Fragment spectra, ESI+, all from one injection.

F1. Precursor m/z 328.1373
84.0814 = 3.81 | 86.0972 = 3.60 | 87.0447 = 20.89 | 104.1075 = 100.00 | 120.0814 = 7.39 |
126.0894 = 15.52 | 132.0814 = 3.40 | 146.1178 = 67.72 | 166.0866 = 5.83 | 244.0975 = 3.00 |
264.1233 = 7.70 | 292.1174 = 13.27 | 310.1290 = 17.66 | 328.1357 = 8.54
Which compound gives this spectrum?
Ion formula probably C13H23NNaO7+. This ion alone may not settle the call. tR 55 s.
Peak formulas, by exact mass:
87.0447 = C4H7O2+
104.1075 = C5H14NO+
120.0814 = C8H10N+
126.0894 = C5H13NNaO+
146.1178 = C7H16NO2+
166.0866 = C9H12NO2+
328.1357 = C13H23NNaO7+ precursor

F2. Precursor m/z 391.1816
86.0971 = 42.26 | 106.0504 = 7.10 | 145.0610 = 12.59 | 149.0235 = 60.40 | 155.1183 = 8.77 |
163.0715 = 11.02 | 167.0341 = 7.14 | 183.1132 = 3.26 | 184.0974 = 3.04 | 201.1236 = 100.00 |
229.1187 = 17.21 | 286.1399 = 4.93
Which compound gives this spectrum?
Likely formula C15H26N4O8 ([M+H]+, ion C15H27N4O8+). tR 55 s.
Peak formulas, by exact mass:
86.0971 = C5H12N+
106.0504 = C3H8NO3+
145.0610 = C5H9N2O3+
149.0235 = C8H5O3+
155.1183 = C8H15N2O+
163.0715 = C5H11N2O4+
167.0341 = C8H7O4+
201.1236 = C9H17N2O3+
229.1187 = C10H17N2O4+
286.1399 = C12H20N3O5+
Ranked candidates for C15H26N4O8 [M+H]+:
CCC(C)C(NC(=O)C(N)CC(=O)O)C(=O)NCC(=O)NC(CO)C(=O)O (in silico) 7%
CC(C)CC(NC(=O)C(N)CC(=O)O)C(=O)NCC(=O)NC(CO)C(=O)O (in silico) 3%
something else 90%

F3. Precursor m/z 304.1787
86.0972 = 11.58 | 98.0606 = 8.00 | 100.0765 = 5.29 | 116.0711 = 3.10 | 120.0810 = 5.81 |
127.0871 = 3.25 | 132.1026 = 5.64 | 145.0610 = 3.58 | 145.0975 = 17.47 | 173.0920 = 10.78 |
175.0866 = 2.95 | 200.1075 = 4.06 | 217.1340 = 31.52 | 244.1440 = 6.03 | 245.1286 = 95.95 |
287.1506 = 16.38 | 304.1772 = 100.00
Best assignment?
Ion formula probably C15H22N5O2+. tR 147 s.
Peak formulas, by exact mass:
86.0972 = C5H12N+
98.0606 = C5H8NO+
100.0765 = C5H10NO+
120.0810 = C8H10N+
132.1026 = C6H14NO2+
145.0975 = C6H13N2O2+
200.1075 = C13H14NO+
217.1340 = C13H17N2O+ loss of C2H5N3O
244.1440 = C14H18N3O+ loss of CH4N2O
245.1286 = C14H17N2O2+ loss of CH5N3
287.1506 = C15H19N4O2+ loss of NH3
304.1772 = C15H22N5O2+ precursor
Ranked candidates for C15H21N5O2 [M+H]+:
N=C(N)NCCCC1NC(=O)C(Cc2ccccc2)NC1=O 17%
something else 83%

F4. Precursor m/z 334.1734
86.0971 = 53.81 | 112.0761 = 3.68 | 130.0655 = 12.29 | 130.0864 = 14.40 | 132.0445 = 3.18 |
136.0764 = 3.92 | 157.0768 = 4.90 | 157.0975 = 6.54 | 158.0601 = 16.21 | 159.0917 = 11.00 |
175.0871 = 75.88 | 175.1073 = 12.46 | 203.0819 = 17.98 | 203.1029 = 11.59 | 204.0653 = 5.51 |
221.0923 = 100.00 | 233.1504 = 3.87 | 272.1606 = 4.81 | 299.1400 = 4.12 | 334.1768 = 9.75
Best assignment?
Low-mass fragments fit 157.0975 C7H13N2O2+, 130.0655 C9H8N+, 86.0971 C5H12N+. Possible markers: 86.0971 (leucine or isoleucine immonium). tR 151 s.

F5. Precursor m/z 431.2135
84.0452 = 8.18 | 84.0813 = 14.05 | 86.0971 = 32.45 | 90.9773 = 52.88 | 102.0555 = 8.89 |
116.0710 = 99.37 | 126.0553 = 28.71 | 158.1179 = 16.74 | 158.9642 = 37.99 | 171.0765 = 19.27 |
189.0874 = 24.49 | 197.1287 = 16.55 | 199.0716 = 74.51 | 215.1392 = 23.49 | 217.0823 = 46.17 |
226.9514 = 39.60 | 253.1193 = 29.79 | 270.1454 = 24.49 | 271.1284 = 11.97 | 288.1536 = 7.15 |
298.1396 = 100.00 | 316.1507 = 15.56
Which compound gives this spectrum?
Ion formula probably C18H31N4O8+. This spectrum alone may not be enough to confirm it. tR 164 s.
Peak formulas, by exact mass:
84.0452 = C4H6NO+
84.0813 = C5H10N+
86.0971 = C5H12N+
102.0555 = C4H8NO2+
116.0710 = C5H10NO2+
126.0553 = C6H8NO2+
158.1179 = C8H16NO2+
171.0765 = C7H11N2O3+
189.0874 = C7H13N2O4+
197.1287 = C10H17N2O2+
199.0716 = C8H11N2O4+
215.1392 = C10H19N2O3+
217.0823 = C8H13N2O5+
253.1193 = C12H17N2O4+
270.1454 = C12H20N3O4+
271.1284 = C12H19N2O5+
298.1396 = C13H20N3O5+
316.1507 = C13H22N3O6+

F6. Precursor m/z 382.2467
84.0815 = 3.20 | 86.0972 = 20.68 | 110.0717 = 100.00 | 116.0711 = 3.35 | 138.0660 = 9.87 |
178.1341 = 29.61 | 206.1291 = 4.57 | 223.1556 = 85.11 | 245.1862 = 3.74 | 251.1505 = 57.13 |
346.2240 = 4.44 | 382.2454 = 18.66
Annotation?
Tentatively CCC(C)C(N)C(=O)NC(Cc1cnc[nH]1)C(=O)NC(CC(C)C)C(=O)O or a related isomer (C18H31N5O4, [M+H]+). tR 183 s.
Peak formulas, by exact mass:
86.0972 = C5H12N+
110.0717 = C5H8N3+
138.0660 = C6H8N3O+
178.1341 = C10H16N3+
206.1291 = C11H16N3O+
223.1556 = C11H19N4O+
251.1505 = C12H19N4O2+
346.2240 = C18H28N5O2+ loss of 2 H2O
382.2454 = C18H32N5O4+ precursor
Ranked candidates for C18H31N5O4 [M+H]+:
CC(C)CC(N)C(=O)NC(Cc1cnc[nH]1)C(=O)NC(CC(C)C)C(=O)O 15%
CCC(C)C(NC(=O)C(Cc1cnc[nH]1)NC(=O)C(N)CC(C)C)C(=O)O 9%
CCC(C)C(N)C(=O)NC(Cc1cnc[nH]1)C(=O)NC(CC(C)C)C(=O)O 5%
CCC(C)C(N)C(=O)NC(Cc1cnc[nH]1)C(=O)NC(C(=O)O)C(C)CC 4%
something else 67%

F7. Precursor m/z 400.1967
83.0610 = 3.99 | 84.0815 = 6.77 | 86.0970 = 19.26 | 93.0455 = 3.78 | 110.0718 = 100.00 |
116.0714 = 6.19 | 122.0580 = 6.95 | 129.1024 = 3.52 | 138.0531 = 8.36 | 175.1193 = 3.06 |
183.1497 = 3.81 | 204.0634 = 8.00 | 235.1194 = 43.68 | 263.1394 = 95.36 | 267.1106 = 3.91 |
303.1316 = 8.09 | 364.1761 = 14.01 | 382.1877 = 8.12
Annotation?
Losses from the precursor: 2 H2O to 364.1761. Low-mass fragments fit 116.0714 C5H10NO2+, 86.0970 C5H12N+, 84.0815 C5H10N+. Possible markers: 86.0970 (leucine or isoleucine immonium). tR 184 s.

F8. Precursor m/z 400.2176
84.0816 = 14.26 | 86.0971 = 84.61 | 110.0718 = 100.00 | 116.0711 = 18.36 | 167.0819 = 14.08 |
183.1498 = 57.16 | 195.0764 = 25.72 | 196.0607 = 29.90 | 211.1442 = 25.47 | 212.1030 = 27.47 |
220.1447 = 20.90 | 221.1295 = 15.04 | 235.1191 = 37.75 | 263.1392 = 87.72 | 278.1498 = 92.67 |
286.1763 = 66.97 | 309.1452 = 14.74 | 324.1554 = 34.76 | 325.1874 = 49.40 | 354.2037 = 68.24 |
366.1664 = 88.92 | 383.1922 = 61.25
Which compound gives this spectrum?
Losses from the precursor: NH3 to 383.1922. Low-mass fragments fit 167.0819 C8H11N2O2+, 116.0711 C5H10NO2+, 86.0971 C5H12N+, 84.0816 C5H10N+. Possible markers: 86.0971 (leucine or isoleucine immonium). Formula candidates: C17H30N5O6+ (93% of fragment height). tR 190 s.

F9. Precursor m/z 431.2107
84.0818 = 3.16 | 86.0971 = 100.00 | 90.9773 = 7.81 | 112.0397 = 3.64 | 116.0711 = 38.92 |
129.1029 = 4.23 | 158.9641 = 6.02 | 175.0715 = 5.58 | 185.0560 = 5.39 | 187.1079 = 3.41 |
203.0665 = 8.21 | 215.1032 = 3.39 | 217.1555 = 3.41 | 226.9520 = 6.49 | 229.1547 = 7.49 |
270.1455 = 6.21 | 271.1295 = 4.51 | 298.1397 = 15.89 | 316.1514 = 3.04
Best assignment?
Low-mass fragments fit 116.0711 C5H10NO2+, 86.0971 C5H12N+. Possible markers: 86.0971 (leucine or isoleucine immonium). tR 205 s.

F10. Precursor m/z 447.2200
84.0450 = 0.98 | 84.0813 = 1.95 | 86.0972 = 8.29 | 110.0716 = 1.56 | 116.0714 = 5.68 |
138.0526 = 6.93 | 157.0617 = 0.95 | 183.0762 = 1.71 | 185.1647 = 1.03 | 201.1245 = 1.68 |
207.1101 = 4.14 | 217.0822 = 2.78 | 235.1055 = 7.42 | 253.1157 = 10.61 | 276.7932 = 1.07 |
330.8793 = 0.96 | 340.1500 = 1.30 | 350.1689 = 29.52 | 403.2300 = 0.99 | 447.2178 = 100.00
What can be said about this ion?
Low-mass fragments fit 116.0714 C5H10NO2+, 110.0716 C5H8N3+, 86.0972 C5H12N+, 84.0813 C5H10N+. Possible markers: 86.0972 (leucine or isoleucine immonium). tR 208 s.

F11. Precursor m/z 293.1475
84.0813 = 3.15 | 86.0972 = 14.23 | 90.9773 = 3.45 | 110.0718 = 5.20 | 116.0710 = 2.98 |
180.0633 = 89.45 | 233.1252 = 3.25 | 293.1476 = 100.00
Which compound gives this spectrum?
Likely formula C13H22N2O4 ([M+Na]+, ion C13H22N2NaO4+). This ion alone may not settle the call. tR 236 s.
Peak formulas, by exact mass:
86.0972 = C5H12N+
180.0633 = C7H11NNaO3+
293.1476 = C13H22N2NaO4+ precursor

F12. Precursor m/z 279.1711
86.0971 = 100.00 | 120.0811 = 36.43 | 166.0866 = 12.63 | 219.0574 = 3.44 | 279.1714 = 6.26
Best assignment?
Tentatively H-Leu-Phe-OH, CC(C)CC(N)C(=O)NC(Cc1ccccc1)C(=O)O or a related isomer (C15H22N2O3, [M+H]+). tR 242 s.
Peak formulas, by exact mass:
86.0971 = C5H12N+
120.0811 = C8H10N+
166.0866 = C9H12NO2+
279.1714 = C15H23N2O3+ precursor
Ranked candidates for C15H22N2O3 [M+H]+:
H-Leu-Phe-OH, CC(C)CC(N)C(=O)NC(Cc1ccccc1)C(=O)O 53%
H-Ile-Phe, CCC(C)C(N)C(=O)NC(Cc1ccccc1)C(=O)O 6%
something else 41%

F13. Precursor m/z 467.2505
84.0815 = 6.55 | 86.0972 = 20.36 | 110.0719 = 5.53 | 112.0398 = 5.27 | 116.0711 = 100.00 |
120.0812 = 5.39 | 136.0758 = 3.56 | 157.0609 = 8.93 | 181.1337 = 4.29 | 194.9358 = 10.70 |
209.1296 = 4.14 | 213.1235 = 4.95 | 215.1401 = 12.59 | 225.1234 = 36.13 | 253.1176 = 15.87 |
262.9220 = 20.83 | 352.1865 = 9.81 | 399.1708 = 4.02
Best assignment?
Ion formula probably C22H35N4O7+. tR 255 s.
Peak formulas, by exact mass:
84.0815 = C5H10N+
86.0972 = C5H12N+
110.0719 = C5H8N3+
112.0398 = C5H6NO2+
116.0711 = C5H10NO2+
120.0812 = C8H10N+
157.0609 = C6H9N2O3+
181.1337 = C10H17N2O+
209.1296 = C11H17N2O2+
213.1235 = C10H17N2O3+
215.1401 = C10H19N2O3+
225.1234 = C11H17N2O3+
352.1865 = C17H26N3O5+

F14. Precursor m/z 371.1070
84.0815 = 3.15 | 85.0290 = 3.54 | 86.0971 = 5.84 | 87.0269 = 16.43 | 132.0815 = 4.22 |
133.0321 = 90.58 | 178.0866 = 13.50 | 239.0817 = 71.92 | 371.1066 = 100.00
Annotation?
Formula candidates: C19H19N2O4S+ (87% of fragment height). Top candidate: [M+H]+ of C19H18N2O4S. Assuming C19H19N2O4S+: peaks explained: 239.0817 C14H11N2O2+, 178.0866 C10H12NO2+, 133.0321 C5H9O2S+, 132.0815 C9H10N+, 87.0269 C4H7S+, 86.0971 C5H12N+. tR 261 s.

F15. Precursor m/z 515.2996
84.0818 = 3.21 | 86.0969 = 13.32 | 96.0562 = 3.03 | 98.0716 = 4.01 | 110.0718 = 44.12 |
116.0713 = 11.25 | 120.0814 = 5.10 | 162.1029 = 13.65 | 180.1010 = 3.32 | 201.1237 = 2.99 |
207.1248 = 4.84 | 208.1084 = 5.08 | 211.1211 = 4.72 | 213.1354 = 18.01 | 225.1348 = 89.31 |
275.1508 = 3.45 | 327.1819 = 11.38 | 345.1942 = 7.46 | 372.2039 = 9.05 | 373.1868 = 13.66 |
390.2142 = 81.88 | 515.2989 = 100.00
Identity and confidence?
Low-mass fragments fit 162.1029 C9H12N3+, 120.0814 C8H10N+, 116.0713 C5H10NO2+, 86.0969 C5H12N+. tR 284 s.

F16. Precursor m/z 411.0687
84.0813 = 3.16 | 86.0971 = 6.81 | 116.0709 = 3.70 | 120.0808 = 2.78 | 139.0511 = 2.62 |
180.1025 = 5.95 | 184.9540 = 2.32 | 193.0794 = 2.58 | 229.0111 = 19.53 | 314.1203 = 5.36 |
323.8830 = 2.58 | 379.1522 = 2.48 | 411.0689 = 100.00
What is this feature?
Formula candidates: C17H19N2O6S2+ (78% of fragment height). Top candidate: [M+H]+ of C17H18N2O6S2. Assuming C17H19N2O6S2+: peaks explained: 193.0794 C10H13N2S+, 180.1025 C10H14NO2+, 139.0511 C6H7N2O2+, 120.0808 C8H10N+, 116.0709 C5H10NO2+, 86.0971 C5H12N+, 84.0813 C5H10N+. tR 285 s.

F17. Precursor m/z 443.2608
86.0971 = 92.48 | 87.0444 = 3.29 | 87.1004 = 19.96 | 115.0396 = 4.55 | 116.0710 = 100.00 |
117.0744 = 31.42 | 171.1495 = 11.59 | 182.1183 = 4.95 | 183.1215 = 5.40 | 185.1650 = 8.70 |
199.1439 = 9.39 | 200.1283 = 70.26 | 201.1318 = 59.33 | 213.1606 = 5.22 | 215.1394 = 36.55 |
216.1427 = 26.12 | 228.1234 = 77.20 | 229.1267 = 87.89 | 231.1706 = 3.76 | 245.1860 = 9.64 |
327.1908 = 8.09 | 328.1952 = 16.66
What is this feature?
Likely formula C21H35N3O7 ([M+H]+, ion C21H36N3O7+). The selected precursor is its M+1 isotope peak. tR 291 s.

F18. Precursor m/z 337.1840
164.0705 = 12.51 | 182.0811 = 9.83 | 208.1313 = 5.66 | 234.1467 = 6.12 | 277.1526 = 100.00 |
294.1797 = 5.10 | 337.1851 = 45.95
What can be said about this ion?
Formula candidates: C14H26N4NaO4+ (97% of fragment height). tR 298 s.

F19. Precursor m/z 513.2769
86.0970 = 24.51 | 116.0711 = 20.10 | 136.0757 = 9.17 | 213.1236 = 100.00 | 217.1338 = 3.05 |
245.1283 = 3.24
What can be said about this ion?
Low-mass fragments fit 116.0711 C5H10NO2+, 86.0970 C5H12N+. Possible markers: 86.0970 (leucine or isoleucine immonium). tR 303 s.

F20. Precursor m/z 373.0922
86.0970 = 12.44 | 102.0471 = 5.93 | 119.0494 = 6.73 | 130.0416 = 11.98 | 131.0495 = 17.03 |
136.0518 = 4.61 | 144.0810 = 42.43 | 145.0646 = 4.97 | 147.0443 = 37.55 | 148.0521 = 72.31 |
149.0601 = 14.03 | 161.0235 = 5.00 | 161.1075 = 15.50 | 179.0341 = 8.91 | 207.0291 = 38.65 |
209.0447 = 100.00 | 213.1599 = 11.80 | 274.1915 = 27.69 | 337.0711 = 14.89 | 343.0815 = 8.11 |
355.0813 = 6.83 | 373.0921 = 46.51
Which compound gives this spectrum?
Losses from the precursor: 2 H2O to 337.0711. Low-mass fragments fit 161.1075 C10H13N2+, 144.0810 C10H10N+, 86.0970 C5H12N+. Formula candidates: C11H21N2O10S+ (90% of fragment height). tR 322 s.

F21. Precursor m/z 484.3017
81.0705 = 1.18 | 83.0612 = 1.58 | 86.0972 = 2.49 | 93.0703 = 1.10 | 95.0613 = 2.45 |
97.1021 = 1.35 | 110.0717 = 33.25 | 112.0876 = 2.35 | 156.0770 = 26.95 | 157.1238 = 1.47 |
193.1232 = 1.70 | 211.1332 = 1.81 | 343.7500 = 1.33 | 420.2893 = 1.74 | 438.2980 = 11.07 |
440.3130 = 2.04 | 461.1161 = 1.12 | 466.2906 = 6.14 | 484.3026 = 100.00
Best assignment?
Likely formula C24H41N3O7 ([M+H]+, ion C24H42N3O7+). This scan alone may not settle the call. tR 326 s.
Peak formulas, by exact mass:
83.0612 = C4H7N2+
86.0972 = C5H12N+
95.0613 = C5H7N2+
97.1021 = C7H13+
110.0717 = C5H8N3+
112.0876 = C5H10N3+
156.0770 = C6H10N3O2+
193.1232 = C12H17O2+
211.1332 = C12H19O3+
438.2980 = C23H40N3O5+ loss of CH2O2
440.3130 = C23H42N3O5+ loss of CO2
466.2906 = C24H40N3O6+ loss of H2O
484.3026 = C24H42N3O7+ precursor

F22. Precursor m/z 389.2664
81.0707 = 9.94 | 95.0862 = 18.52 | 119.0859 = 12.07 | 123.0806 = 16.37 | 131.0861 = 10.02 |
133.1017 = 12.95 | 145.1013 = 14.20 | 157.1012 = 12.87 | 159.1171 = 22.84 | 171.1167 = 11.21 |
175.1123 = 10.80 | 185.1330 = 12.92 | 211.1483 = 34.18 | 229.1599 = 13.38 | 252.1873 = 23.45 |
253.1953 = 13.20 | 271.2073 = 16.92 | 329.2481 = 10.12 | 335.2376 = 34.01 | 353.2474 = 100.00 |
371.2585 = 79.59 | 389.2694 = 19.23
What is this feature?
Likely CC(CCC(=O)O)C1CCC2C3C(O)C(O)C4CC(O)CCC4(C)C3CC(O)C12C or a close isomer (C24H40O6, [M+H-2H2O]+). Class: Steroids and steroid derivatives. tR 328 s.
Peak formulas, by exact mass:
81.0707 = C6H9+
95.0862 = C7H11+
119.0859 = C9H11+
123.0806 = C8H11O+
131.0861 = C10H11+
133.1017 = C10H13+
145.1013 = C11H13+
157.1012 = C12H13+
159.1171 = C12H15+
171.1167 = C13H15+
175.1123 = C12H15O+
185.1330 = C14H17+
211.1483 = C16H19+
229.1599 = C16H21O+
252.1873 = C19H24+•
253.1953 = C19H25+
271.2073 = C19H27O+
329.2481 = C22H33O2+ loss of C2H4O2
335.2376 = C24H31O+ loss of 3 H2O
353.2474 = C24H33O2+ loss of 2 H2O
371.2585 = C24H35O3+ loss of H2O
389.2694 = C24H37O4+ precursor
Ranked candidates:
3beta,7alpha,12alpha-Trihydroxychol-5-en-24-oic Acid, CC(CCC(=O)O)C1CCC2C3C(O)C=C4CC(O)CCC4(C)C3CC(O)C12C as [M+H-H2O]+ 11%
CC(CCC(=O)O)C1CCC2C3C(O)C(O)C4CC(O)CCC4(C)C3CC(O)C12C as [M+H-2H2O]+ 5%
CC(CCC(=O)O)C1CCC2C3C(=O)C(O)C4CC(O)CCC4(C)C3CCC12C as [M+H-H2O]+ 4%
something else 80%

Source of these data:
Species: Mus musculus
Acquired on: Q Exactive
Study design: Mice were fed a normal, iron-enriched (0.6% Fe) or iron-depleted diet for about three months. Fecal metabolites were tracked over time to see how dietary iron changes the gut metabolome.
Extract: methanol-water (4:1)
Health: healthy
Material: feces
Method: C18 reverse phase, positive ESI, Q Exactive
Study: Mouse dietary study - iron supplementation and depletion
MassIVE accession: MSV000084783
